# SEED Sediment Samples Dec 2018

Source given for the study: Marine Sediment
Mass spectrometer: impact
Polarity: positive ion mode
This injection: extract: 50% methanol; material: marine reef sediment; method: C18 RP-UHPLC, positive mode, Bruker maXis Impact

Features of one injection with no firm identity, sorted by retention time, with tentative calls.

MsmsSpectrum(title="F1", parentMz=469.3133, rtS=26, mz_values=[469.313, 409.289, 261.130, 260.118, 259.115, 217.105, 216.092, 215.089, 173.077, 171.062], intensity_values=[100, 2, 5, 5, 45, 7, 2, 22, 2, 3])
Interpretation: Tentative formulas, best first: C24H46NaO7+ (score 0.31, explains 81%). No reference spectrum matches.

MsmsSpectrum(title="F2", parentMz=729.4980, rtS=373, mz_values=[664.436, 663.429, 228.203, 227.200, 133.087, 89.060], intensity_values=[6, 13, 18, 100, 4, 3], ann=["", "C34H63O12+ (loss of C2H10O2)", "", "C14H27O2+", "", ""])
Interpretation: [M+H]+ of C36H72O14; probably CCCCCCCCCCCC(=O)OCCOCCOCCOCCOCCOCCOCCOCCOCCOCCOCCOCCO or a near isomer. Confidence 0.73.
Structure candidates for C36H72O14 [M+H]+, most likely first: CCCCCCCCCCCC(=O)OCCOCCOCCOCCOCCOCCOCCOCCOCCOCCOCCOCCO, p=0.73 | something else, p=0.27

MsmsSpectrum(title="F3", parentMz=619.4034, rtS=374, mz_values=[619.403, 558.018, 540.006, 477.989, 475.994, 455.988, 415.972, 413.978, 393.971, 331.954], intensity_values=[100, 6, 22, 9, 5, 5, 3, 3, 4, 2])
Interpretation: Best ion formula, uncertain: C30H60NaO11+.

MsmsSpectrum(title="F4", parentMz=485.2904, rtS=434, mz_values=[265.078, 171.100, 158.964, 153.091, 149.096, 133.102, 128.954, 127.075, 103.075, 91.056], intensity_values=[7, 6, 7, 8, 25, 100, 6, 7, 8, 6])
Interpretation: No formula scored well. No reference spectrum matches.

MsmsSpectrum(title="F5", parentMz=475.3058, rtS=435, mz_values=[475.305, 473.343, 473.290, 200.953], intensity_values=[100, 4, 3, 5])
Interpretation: Best ion formula, uncertain: C28H43O6+.

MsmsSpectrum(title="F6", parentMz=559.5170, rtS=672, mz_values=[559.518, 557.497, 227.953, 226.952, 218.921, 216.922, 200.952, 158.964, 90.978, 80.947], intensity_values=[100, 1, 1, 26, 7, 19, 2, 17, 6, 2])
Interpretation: Likely inorganic or metal-containing ion. Confidence 0.80.
